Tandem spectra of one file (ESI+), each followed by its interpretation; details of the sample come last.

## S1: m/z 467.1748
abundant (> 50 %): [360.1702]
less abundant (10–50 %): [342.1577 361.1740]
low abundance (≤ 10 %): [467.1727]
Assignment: Likely formula C21H27FN4O5S ([M+H]+, ion C21H28FN4O5S+). Confidence 0.75. RT = 158 s.
Possible structures for C21H27FN4O5S [M+H]+ (probability): CCN1CCN(c2cc3c(cc2F)c(=O)c(C(=O)NCCS(=O)(=O)O)cn3C2CC2)CC1 (in silico), p=0.17 | none of these, p=0.83

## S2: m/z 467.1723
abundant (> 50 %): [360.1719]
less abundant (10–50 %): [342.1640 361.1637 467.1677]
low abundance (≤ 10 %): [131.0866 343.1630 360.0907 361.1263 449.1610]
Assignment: Best ion formula, uncertain: C21H28FN4O5S+. A better scan would help confirm this. Confidence 0.67. RT = 167 s.
Annotated peaks: 360.1719 = C19H23FN3O3+ | 360.0907 = C18H18NO5S+
Possible structures for C21H27FN4O5S [M+H]+ (probability): CCN1CCN(c2cc3c(cc2F)c(=O)c(C(=O)NCCS(=O)(=O)O)cn3C2CC2)CC1 (in silico), p=0.11 | none of these, p=0.89

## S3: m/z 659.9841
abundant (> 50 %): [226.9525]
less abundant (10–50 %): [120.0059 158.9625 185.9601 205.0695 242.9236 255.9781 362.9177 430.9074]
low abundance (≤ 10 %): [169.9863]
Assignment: Likely inorganic or metal-containing ion. Confidence 0.65. RT = 14 s

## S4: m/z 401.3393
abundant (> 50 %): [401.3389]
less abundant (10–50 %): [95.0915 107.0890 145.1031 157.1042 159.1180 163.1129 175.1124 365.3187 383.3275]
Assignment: Fragments with one fitting formula: 163.1129 C11H15O+, 159.1180 C12H15+. RT = 480 s

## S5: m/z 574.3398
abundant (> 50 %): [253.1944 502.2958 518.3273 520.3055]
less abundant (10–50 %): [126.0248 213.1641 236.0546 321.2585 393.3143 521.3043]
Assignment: Composition C29H52NO8S+; not identified further. A better scan would help confirm this. RT = 313 s

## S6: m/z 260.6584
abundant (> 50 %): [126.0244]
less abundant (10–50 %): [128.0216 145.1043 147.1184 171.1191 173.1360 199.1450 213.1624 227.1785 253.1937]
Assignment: Unknown. RT = 245 s

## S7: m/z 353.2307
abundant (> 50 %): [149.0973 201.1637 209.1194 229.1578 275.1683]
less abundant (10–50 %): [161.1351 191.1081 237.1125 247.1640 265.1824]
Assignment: Likely formula C20H32O5 ([M+H]+, ion C20H33O5+). Confidence 0.76. RT = 378 s.
Annotated peaks: 265.1824 = C16H25O3+ | 237.1125 = C13H17O4+ | 209.1194 = C12H17O3+ | 201.1637 = C15H21+ | 191.1081 = C12H15O2+ | 149.0973 = C10H13O+

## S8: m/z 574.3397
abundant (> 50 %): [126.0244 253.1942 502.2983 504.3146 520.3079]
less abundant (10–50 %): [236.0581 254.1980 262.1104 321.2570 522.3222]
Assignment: Composition C29H52NO8S+; not identified further. A better scan would help confirm this. RT = 287 s

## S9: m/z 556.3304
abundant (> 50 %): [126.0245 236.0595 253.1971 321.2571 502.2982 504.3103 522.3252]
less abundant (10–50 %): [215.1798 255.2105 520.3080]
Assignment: Composition C29H50NO7S+; not identified further. A better scan would help confirm this. RT = 308 s

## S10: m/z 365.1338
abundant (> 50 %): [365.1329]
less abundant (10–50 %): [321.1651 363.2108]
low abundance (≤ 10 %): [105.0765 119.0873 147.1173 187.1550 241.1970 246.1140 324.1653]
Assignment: Fragments with one fitting formula: 147.1173 C11H15+. RT = 361 s

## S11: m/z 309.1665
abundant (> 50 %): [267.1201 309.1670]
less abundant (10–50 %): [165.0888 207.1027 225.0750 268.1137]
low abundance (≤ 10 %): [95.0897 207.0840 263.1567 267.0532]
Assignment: Best ion formula, uncertain: C15H26NaO5+. Confidence 0.64. RT = 321 s.
Annotated peaks: 309.1670 = precursor | 267.1201 = C12H20NaO5+ | 225.0750 = C9H14NaO5+ | 207.1027 = C12H15O3+ | 165.0888 = C8H14NaO2+

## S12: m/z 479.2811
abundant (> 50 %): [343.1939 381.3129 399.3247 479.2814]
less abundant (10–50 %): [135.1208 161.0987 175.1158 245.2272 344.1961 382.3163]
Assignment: Unknown. RT = 395 s

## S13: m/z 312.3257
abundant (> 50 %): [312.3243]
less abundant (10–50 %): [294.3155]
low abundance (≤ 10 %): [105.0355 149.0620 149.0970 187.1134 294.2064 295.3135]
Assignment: Tentative formulas, best first: C20H42NO+ (49% of fragment height). If right, neutral C20H41NO, [M+H]+. RT = 348 s

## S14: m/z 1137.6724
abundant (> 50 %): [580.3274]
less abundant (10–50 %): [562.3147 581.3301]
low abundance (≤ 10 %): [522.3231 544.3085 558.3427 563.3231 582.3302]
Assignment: Best ion formula, uncertain: C58H102N2NaO14S2+. Some main peaks are unassigned, so the spectrum may be mixed. RT = 284 s

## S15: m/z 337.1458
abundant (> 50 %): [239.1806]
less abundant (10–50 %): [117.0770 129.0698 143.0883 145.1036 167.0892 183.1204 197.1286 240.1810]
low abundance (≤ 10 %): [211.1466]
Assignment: Best ion formula, uncertain: C18H25O4S+. Confidence 0.54. RT = 176 s.
Annotated peaks: 239.1806 = C18H23+ | 183.1204 = C11H19S+ | 167.0892 = C10H15S+ | 129.0698 = C10H9+

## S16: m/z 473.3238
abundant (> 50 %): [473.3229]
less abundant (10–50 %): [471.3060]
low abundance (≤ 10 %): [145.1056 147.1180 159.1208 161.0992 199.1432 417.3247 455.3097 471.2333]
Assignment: Best ion formula, uncertain: C27H46NaO5+. A better scan would help confirm this. RT = 339 s

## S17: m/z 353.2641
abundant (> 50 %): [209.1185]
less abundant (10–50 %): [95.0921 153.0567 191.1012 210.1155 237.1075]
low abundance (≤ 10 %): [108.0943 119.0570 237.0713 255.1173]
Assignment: Best ion formula, uncertain: C19H38NaO4+. Another ion of the same compound would help confirm this. Some main peaks are unassigned, so the spectrum may be mixed. RT = 421 s

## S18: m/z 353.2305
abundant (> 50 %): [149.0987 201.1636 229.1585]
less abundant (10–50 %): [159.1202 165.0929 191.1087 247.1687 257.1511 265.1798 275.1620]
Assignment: Best ion formula, uncertain: C20H33O5+. A better scan would help confirm this. Some main peaks are unassigned, so the spectrum may be mixed. RT = 376 s

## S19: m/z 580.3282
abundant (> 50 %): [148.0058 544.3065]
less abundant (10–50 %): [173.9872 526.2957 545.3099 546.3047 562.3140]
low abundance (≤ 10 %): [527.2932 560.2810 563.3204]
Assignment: Likely formula C29H51NO7S ([M+Na]+, ion C29H51NNaO7S+). A better scan would help confirm this. Confidence 0.75. RT = 281 s.
Annotated peaks: 173.9872 = C5H4NO4S+

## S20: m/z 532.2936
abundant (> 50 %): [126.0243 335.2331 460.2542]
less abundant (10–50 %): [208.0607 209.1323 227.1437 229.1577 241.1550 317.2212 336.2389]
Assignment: Best ion formula, uncertain: C26H46NO8S+. Confidence 0.60. RT = 226 s.
Annotated peaks: 460.2542 = C26H38NO4S+ | 227.1437 = C16H19O+ | 209.1323 = C16H17+ | 208.0607 = C10H10NO4+
Possible structures for C26H45NO8S [M+H]+ (probability): CC(CCC(=O)NCCS(=O)(=O)O)C1CCC2C3C(O)CC4C(O)C(O)CCC4(C)C3CC(O)C12C, p=0.20 | none of these, p=0.80

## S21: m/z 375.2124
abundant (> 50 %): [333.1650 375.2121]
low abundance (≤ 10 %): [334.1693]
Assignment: Tentative formulas, best first: C17H31N2O7+ (62% of fragment height). RT = 375 s

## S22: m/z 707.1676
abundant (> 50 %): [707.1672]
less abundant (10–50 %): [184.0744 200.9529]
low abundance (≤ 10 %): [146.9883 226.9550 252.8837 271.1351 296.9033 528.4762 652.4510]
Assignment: Likely siloxane background ion. A better scan would help confirm this. Confidence 0.93. RT = 514 s

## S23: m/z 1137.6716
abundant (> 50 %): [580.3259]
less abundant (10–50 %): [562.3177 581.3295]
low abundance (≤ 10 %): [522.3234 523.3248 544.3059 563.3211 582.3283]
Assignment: Best ion formula, uncertain: C58H102N2NaO14S2+. Some main peaks are unassigned, so the spectrum may be mixed. RT = 283 s

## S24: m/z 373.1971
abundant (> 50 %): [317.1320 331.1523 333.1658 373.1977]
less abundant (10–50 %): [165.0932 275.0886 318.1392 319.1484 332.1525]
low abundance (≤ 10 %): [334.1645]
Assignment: Best ion formula, uncertain: C20H30NaO5+. A better scan would help confirm this. RT = 392 s

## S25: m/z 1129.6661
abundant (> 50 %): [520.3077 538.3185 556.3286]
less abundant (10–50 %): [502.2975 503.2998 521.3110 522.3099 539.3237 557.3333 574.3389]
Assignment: Composition C52H104N2NaO18P2+; not identified further. Another ion of the same compound would help confirm this. Some main peaks are unassigned, so the spectrum may be mixed. RT = 258 s

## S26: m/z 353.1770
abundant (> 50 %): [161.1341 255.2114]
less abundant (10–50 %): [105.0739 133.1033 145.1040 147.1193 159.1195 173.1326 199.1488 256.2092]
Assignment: Fragments with one fitting formula: 173.1326 C13H17+, 161.1341 C12H17+. RT = 211 s

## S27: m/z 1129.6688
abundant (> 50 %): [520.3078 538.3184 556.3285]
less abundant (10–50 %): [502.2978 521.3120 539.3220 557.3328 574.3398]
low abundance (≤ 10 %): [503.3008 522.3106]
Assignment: Best ion formula, uncertain: C52H104N2NaO18P2+. Another ion of the same compound would help confirm this. Some main peaks are unassigned, so the spectrum may be mixed. RT = 259 s

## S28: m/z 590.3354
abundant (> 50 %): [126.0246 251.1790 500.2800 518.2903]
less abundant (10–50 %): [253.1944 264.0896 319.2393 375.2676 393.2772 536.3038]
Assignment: Likely formula C29H51NO9S ([M+H]+, ion C29H52NO9S+). Likely class: Steroids and steroid derivatives. A better scan would help confirm this. Confidence 0.89. RT = 232 s.
Annotated peaks: 518.2903 = C26H46O8S+• | 500.2800 = C26H44O7S+• | 375.2676 = C27H35O+ | 264.0896 = C10H18NO5S+ | 251.1790 = C19H23+

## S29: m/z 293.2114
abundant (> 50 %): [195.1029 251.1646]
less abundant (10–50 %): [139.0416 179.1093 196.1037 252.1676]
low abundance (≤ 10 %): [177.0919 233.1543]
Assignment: Tentative formulas, best first: C18H29O3+ (41% of fragment height). Assuming C18H29O3+: peaks explained: 251.1646 C15H23O3+, 233.1543 C15H21O2+, 195.1029 C11H15O3+, 177.0919 C11H13O2+. RT = 413 s

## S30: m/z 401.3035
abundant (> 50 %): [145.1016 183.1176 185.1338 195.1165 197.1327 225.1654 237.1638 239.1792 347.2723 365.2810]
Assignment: Composition C26H41O3+; not identified further. RT = 327 s

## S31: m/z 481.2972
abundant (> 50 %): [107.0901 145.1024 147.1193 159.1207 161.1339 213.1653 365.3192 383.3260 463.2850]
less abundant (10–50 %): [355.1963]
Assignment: Composition C27H45O5S+; not identified further. A better scan would help confirm this. RT = 324 s

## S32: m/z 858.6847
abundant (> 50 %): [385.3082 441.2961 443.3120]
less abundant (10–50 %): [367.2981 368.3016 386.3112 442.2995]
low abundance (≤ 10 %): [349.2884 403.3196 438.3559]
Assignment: Best ion formula, uncertain: C52H92NO8+. Another ion of the same compound would help confirm this. RT = 347 s

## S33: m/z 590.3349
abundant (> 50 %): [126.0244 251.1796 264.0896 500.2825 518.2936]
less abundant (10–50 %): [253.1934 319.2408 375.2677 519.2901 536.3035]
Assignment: Likely formula C29H51NO9S ([M+H]+, ion C29H52NO9S+). Likely class: Steroids and steroid derivatives. A better scan would help confirm this. Confidence 0.90. RT = 233 s.
Annotated peaks: 519.2901 = C25H45NO8S+• | 375.2677 = C27H35O+ | 264.0896 = C10H18NO5S+ | 251.1796 = C19H23+

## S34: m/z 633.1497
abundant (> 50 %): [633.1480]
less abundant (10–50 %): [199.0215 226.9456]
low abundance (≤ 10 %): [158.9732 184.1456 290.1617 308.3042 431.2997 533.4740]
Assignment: Likely siloxane background ion. A better scan would help confirm this. Confidence 0.93. RT = 488 s

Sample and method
Source given for the study: animalia
Mass spectrometer: maXis
Preparation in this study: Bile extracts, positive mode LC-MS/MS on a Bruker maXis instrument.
Material: bile
Method: positive mode LC-MS/MS, maXis
Project: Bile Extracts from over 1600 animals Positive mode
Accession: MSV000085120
